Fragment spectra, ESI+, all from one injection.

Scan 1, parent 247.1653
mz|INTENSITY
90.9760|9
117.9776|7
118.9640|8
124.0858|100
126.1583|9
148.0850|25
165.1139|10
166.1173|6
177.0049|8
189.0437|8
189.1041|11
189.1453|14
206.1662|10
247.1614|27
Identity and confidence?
Best ion formula, uncertain: C11H23N2O4+. Much of the strong signal is not assigned to this ion. Eluted at 12.5 min.

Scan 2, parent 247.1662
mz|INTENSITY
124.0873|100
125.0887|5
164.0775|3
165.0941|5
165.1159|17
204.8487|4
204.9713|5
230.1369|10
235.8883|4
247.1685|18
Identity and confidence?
Best ion formula, uncertain: C12H19N6+. A better scan would help confirm this. (p = 0.90). Eluted at 12.5 min.
Peak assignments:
247.1685 C12H19N6+ precursor
124.0873 C6H10N3+ (loss of C6H9N3)

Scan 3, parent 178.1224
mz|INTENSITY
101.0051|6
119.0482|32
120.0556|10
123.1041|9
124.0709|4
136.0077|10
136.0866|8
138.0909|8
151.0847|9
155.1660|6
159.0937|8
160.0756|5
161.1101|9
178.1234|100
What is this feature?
C11H16NO+; most likely C11H15NO as [M+H]+. No structure assigned. Eluted at 12.6 min.

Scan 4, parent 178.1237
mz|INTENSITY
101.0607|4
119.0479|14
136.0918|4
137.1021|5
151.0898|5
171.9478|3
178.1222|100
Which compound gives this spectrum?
Best ion formula, uncertain: C11H16NO+. Eluted at 12.6 min.

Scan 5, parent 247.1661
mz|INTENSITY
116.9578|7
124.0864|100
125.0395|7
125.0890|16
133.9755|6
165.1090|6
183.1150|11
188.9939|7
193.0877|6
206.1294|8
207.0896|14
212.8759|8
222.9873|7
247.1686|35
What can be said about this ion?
Best ion formula, uncertain: C12H19N6+. A better scan would help confirm this. (p = 0.89). Eluted at 12.6 min.
Peak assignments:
247.1686 C12H19N6+ precursor
124.0864 C6H10N3+ (loss of C6H9N3)

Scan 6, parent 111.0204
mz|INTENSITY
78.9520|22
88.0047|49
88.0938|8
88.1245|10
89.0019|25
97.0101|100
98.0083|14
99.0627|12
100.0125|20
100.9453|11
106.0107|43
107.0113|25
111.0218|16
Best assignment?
The ion is C2H8O3P+. A better scan would help confirm this. Much of the strong signal is not assigned to this ion. Eluted at 12.6 min.

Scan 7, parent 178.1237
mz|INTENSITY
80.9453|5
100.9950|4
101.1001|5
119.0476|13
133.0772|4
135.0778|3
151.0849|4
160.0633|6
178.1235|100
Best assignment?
Best ion formula, uncertain: C11H16NO+. A better scan would help confirm this. Eluted at 12.6 min.

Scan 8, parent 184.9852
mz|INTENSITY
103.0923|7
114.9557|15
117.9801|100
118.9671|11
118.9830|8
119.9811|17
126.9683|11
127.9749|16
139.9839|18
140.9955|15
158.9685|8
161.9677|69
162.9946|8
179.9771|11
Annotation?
Reads as inorganic or metal-containing ion. (p = 0.80). Eluted at 12.7 min.

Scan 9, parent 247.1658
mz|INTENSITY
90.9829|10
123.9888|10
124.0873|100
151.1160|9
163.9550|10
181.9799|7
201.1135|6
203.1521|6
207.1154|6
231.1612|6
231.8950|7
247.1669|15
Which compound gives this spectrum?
Best ion formula, uncertain: C12H19N6+. A better scan would help confirm this. (p = 0.85). Eluted at 12.7 min.
Peak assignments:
247.1669 C12H19N6+ precursor
201.1135 C11H13N4+ (loss of CH6N2)
124.0873 C6H10N3+ (loss of C6H9N3)

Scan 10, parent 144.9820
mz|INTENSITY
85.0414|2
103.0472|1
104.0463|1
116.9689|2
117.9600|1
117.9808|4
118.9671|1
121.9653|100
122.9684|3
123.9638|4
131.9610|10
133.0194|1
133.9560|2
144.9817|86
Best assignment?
Reads as inorganic or metal-containing ion. (p = 0.80). Eluted at 12.7 min.

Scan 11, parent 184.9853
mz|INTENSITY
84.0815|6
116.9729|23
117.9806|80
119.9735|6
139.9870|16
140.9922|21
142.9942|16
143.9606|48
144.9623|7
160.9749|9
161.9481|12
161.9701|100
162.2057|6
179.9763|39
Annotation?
Reads as inorganic or metal-containing ion. (p = 0.80). Eluted at 12.7 min.

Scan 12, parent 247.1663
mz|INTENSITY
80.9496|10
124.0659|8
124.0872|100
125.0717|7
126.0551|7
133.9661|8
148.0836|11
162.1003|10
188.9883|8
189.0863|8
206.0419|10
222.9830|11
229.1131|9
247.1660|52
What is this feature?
Best ion formula, uncertain: C12H19N6+. A better scan would help confirm this. (p = 0.90). Eluted at 12.7 min.
Peak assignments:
247.1660 C12H19N6+ precursor
124.0872 C6H10N3+ (loss of C6H9N3)

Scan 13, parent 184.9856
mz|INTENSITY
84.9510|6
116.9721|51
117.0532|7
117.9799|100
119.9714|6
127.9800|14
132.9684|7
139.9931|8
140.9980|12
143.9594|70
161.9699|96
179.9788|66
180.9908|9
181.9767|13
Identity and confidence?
Reads as inorganic or metal-containing ion. (p = 0.80). Eluted at 12.7 min.

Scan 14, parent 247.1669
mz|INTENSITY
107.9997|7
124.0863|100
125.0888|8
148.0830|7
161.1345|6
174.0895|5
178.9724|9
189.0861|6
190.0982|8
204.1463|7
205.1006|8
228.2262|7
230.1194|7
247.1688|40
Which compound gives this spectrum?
Best ion formula, uncertain: C12H19N6+. A better scan would help confirm this. (p = 0.90). Eluted at 12.7 min.
Peak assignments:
247.1688 C12H19N6+ precursor
124.0863 C6H10N3+ (loss of C6H9N3)

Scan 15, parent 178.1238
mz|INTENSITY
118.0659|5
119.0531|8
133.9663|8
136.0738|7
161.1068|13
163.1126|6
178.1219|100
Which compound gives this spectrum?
The ion is C11H16NO+. A better scan would help confirm this. Eluted at 12.7 min.

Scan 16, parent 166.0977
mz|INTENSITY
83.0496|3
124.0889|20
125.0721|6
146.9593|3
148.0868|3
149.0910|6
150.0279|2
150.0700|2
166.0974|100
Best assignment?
Best ion formula, uncertain: C8H12N3O+. A better scan would help confirm this. Eluted at 12.7 min.

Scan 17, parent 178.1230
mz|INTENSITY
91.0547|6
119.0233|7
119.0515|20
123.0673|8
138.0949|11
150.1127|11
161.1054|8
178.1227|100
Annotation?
C11H16NO+; most likely C11H15NO as [M+H]+. No structure assigned. Eluted at 12.7 min.

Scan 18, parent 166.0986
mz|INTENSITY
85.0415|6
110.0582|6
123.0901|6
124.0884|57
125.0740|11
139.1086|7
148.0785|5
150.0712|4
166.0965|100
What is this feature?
Best ion formula, uncertain: C8H12N3O+. A better scan would help confirm this. Eluted at 12.8 min.

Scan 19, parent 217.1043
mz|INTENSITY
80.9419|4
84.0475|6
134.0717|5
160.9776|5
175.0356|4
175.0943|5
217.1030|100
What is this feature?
Reads as inorganic or metal-containing ion. A better scan would help confirm this. (p = 0.73). Eluted at 12.8 min.

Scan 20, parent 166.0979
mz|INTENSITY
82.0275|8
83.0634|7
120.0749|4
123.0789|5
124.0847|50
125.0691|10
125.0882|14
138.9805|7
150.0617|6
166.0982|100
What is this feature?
The ion is C8H12N3O+. A better scan would help confirm this. Eluted at 12.8 min.

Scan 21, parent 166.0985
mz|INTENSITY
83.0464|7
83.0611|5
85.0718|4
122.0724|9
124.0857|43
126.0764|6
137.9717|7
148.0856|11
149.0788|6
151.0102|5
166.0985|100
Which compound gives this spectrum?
C8H12N3O+; most likely C8H11N3O as [M+H]+. No structure assigned. (p = 0.89). Eluted at 12.8 min.
Structure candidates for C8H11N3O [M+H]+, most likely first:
N-(4,6-dimethylpyrimidin-2-yl)acetamide, CC(=O)Nc1nc(C)cc(C)n1, p=0.06
1-(4,6-dimethyl-1,3,5-triazin-2-yl)propan-2-one, CC(=O)Cc1nc(C)nc(C)n1, p=0.05
CC(=O)Nc1cnc(C)nc1C (in silico), p=0.03
N-(2,5-dimethylpyrimidin-4-yl)acetamide, CC(=O)Nc1nc(C)ncc1C (in silico), p=0.03
other, p=0.83
Peak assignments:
166.0985 C8H12N3O+ precursor
148.0856 C8H10N3+ (loss of H2O)
124.0857 C6H10N3+ (loss of C2H2O)
83.0611 C4H7N2+ (loss of C4H5NO)

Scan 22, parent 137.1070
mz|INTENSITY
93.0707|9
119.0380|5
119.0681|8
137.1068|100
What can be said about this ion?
C8H13N2+; most likely C8H12N2 as [M+H]+. No structure assigned. Eluted at 12.8 min.

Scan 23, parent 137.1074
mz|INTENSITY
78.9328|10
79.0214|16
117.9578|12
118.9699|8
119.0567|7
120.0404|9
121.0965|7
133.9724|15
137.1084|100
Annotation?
C8H13N2+; most likely C8H12N2 as [M+H]+. No structure assigned. Eluted at 12.8 min.

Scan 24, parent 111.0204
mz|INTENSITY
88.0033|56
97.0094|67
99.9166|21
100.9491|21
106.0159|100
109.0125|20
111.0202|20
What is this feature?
Best ion formula, uncertain: C2H8O3P+. A better scan would help confirm this. Eluted at 12.9 min.

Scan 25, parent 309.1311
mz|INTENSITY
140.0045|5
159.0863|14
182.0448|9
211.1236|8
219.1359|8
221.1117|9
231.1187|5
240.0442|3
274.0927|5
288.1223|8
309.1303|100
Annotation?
Mass differences fit H2O + NH3 to 274.0927. No formula scored well. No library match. Eluted at 12.9 min.

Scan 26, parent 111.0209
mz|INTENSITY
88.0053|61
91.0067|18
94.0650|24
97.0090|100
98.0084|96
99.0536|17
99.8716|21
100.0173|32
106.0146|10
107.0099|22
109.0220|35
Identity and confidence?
Best ion formula, uncertain: C2H8O3P+. A better scan would help confirm this. Eluted at 12.9 min.

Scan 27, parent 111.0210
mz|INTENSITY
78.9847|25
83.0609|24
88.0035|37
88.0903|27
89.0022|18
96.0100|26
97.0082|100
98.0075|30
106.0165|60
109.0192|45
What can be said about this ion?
Best ion formula, uncertain: C2H8O3P+. A better scan would help confirm this. Eluted at 12.9 min.

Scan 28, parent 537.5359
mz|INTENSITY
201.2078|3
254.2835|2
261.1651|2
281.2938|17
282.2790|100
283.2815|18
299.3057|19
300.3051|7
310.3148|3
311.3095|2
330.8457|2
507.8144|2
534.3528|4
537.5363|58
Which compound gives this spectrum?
[M+H]+ of C34H68N2O2; a weak lead is N-[2-(hexadecanoylamino)ethyl]hexadecanamide, CCCCCCCCCCCCCCCC(=O)NCCNC(=O)CCCCCCCCCCCCCCC or something close to it. Likely class: Fatty Acyls. (p = 0.50). Eluted at 13.0 min.
Structure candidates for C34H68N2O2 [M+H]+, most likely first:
N-[2-(hexadecanoylamino)ethyl]hexadecanamide, CCCCCCCCCCCCCCCC(=O)NCCNC(=O)CCCCCCCCCCCCCCC, p=0.47
other, p=0.53
Peak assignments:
537.5363 C34H69N2O2+ precursor
299.3057 C18H39N2O+
282.2790 C18H36NO+
281.2938 C18H37N2+

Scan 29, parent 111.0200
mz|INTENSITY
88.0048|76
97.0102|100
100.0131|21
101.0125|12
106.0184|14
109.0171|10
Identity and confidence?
Best ion formula, uncertain: C2H8O3P+. A better scan would help confirm this. Much of the strong signal is not assigned to this ion. Eluted at 13.0 min.

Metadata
Source: Mus musculus
Instrument: maXis
Preparation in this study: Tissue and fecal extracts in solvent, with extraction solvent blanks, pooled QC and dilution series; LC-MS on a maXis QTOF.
Title: CalTech murine model autism study
MassIVE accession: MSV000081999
